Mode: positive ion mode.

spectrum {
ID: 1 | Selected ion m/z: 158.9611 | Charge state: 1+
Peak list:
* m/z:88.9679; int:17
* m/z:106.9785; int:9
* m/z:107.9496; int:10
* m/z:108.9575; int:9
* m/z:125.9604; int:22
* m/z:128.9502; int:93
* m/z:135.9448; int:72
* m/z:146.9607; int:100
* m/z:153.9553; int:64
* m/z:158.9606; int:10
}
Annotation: Likely inorganic or metal-containing ion. Retention time: 118 s.

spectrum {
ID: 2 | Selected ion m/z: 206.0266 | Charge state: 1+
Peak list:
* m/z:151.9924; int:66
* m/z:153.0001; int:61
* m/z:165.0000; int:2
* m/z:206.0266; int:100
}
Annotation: Ion formula probably C10H8NO2S+. This ion alone may not settle the call. Retention time: 141 s.

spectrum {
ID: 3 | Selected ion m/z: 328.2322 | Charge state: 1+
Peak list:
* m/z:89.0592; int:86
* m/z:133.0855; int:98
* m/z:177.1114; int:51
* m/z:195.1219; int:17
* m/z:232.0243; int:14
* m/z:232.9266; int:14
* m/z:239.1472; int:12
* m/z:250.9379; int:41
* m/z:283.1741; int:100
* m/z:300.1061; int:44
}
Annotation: Neutral losses: C2H7N to 283.1741. Main product ions: 283.1741 C12H27O7+, 133.0855 C6H13O3+. Tentatively CCOCCOCCOCCOCCOCCOCCO (C14H30O7, [M+NH4]+). Class: Organooxygen compounds. Retention time: 141 s.
Candidates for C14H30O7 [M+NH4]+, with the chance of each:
  CCOCCOCCOCCOCCOCCOCCO: 59%
  something else: 41%

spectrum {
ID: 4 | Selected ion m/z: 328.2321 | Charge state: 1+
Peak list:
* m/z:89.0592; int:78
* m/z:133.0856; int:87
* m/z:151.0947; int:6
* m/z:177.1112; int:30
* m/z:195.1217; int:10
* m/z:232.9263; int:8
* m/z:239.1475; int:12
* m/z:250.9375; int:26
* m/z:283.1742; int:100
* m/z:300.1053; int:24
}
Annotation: Neutral losses: C2H7N to 283.1742. Tentatively CCOCCOCCOCCOCCOCCOCCO (C14H30O7, [M+NH4]+). Class: Organooxygen compounds. Retention time: 138 s.
Candidates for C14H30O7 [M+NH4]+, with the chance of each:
  CCOCCOCCOCCOCCOCCOCCO: 60%
  something else: 40%

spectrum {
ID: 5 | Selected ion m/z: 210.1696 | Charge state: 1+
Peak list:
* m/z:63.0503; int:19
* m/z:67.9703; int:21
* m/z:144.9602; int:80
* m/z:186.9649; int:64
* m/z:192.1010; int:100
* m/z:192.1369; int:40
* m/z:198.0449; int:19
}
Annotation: Ion formula probably C9H24NO4+. This ion alone may not settle the call. Retention time: 119 s.

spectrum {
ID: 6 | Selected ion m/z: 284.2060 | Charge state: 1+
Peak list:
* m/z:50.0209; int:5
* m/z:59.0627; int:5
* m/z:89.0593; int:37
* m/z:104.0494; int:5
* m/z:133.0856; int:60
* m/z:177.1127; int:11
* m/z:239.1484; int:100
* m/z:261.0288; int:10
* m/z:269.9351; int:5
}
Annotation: Neutral losses: C2H7N to 239.1484. Peaks explained: 239.1484 C10H23O6+, 133.0856 C6H13O3+. Ion C12H30NO6+, likely [M+NH4]+ of C12H26O6; structure open. Retention time: 135 s.
Candidates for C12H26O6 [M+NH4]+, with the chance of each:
  3,6,9,12,15-Pentaoxaheptadecan-1-ol, CCOCCOCCOCCOCCOCCO: 51%
  something else: 49%

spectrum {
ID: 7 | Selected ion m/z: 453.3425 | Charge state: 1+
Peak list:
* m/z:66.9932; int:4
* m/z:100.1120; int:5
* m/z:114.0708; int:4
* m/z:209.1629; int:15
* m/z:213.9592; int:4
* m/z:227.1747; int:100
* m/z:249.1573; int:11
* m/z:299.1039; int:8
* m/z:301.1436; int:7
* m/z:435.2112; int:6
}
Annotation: Ion formula probably C24H45N4O4+. This scan alone may not settle the call. Retention time: 153 s.

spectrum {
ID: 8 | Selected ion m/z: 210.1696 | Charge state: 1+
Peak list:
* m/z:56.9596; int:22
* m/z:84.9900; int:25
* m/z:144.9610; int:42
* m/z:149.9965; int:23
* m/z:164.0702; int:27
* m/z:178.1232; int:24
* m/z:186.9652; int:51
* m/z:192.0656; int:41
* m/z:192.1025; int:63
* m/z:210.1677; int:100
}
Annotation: Ion formula probably C9H24NO4+. This ion alone may not settle the call. Retention time: 117 s.

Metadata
Source given for the study: environmental samples
MS platform: LTQ Orbitrap Elite
Study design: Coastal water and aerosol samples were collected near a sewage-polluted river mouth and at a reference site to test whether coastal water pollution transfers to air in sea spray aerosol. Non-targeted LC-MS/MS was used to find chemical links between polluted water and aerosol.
Material: sea spray aerosol on filter
Dataset: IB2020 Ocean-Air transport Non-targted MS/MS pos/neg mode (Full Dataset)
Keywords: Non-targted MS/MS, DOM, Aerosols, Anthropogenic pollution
